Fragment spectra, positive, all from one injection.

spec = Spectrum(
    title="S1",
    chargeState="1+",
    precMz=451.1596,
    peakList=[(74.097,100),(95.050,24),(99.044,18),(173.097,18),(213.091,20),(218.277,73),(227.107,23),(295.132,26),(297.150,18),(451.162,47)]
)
Best ion formula, uncertain: C22H27O10+. Confidence 0.57. It comes off at 3.7 min.
Peaks:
  m/z 95.050 C6H7O+
  m/z 99.044 C5H7O2+
  m/z 173.097 C12H13O+
  m/z 213.091 C14H13O2+
  m/z 227.107 C15H15O2+
  m/z 297.150 C19H21O3+
  m/z 451.162 C22H27O10+ precursor

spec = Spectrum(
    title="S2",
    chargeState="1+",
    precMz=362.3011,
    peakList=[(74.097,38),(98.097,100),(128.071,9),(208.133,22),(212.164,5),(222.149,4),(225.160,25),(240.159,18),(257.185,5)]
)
Fragments with one fitting formula: 128.071 C6H10NO2+, 98.097 C6H12N+, 74.097 C4H12N+. Formula candidates: C18H40N3O4+, score 0.34. It comes off at 3.6 min.

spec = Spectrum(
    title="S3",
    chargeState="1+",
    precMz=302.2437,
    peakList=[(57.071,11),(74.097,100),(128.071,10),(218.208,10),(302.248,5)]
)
Formula candidates: C15H32N3O3+, score 0.83. The first would be C15H31N3O3 as [M+H]+. If C15H32N3O3+: peaks explained: 128.071 C6H10NO2+, 74.097 C4H12N+, 57.071 C4H9+. It comes off at 3.7 min.

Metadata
Source given for the study: environmental samples
MS platform: Q Exactive
Material: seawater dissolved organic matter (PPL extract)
Setting: shipboard incubation experiment
Method: LC-MS/MS positive mode, Q Exactive
Data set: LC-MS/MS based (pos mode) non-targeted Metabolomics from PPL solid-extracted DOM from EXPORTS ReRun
